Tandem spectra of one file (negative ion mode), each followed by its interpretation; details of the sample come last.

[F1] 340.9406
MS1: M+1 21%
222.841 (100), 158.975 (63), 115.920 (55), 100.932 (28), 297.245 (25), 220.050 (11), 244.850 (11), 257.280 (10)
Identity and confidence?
Reads as inorganic or metal-containing ion. Confidence 0.80. Retention time: 157 s. CE 25.

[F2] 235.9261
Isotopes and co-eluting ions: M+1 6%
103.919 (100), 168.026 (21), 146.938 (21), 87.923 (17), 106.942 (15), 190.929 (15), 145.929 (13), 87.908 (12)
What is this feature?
Reads as inorganic or metal-containing ion. Confidence 0.80. Retention time: 157 s. CE 25.

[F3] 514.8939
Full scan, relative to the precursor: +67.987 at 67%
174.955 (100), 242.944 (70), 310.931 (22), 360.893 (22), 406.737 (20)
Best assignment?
Reads as inorganic or metal-containing ion. Confidence 0.65. Retention time: 156 s. CE 25.

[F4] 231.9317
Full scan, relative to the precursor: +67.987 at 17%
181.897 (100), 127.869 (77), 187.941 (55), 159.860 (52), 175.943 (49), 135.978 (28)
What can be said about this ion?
Reads as inorganic or metal-containing ion. Confidence 0.80. Retention time: 158 s. CE 25.

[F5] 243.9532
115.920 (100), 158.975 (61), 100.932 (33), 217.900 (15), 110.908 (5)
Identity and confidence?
Reads as inorganic or metal-containing ion. Confidence 0.80. Retention time: 158 s. CE 25.

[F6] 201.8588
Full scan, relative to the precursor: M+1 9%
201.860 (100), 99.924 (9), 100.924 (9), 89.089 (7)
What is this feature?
Reads as inorganic or metal-containing ion. This scan alone may not settle the call. Confidence 0.78. Retention time: 158 s. CE 25.

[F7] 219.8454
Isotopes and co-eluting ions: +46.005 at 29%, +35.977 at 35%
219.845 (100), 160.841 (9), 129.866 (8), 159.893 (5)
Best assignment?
Reads as inorganic or metal-containing ion. This scan alone may not settle the call. Confidence 0.78. Retention time: 157 s. CE 25.

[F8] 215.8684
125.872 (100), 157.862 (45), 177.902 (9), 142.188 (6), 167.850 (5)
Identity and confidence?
Reads as inorganic or metal-containing ion. Confidence 0.65. Retention time: 156 s. CE 25.

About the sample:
Species: Homo sapiens
Acquired on: Thermo Q Exactive Orbitrap
Preparation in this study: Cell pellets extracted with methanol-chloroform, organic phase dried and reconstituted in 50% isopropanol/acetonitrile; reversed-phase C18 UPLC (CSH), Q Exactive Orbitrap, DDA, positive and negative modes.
Strain: RCC4
Genotype: STBD1 knockdown (shSTBD1)
Medium: DMEM with 10% fetal bovine serum
Material: renal cancer cells
Method: negative ion mode
Extract: methanol-chloroform lipid extraction
Study: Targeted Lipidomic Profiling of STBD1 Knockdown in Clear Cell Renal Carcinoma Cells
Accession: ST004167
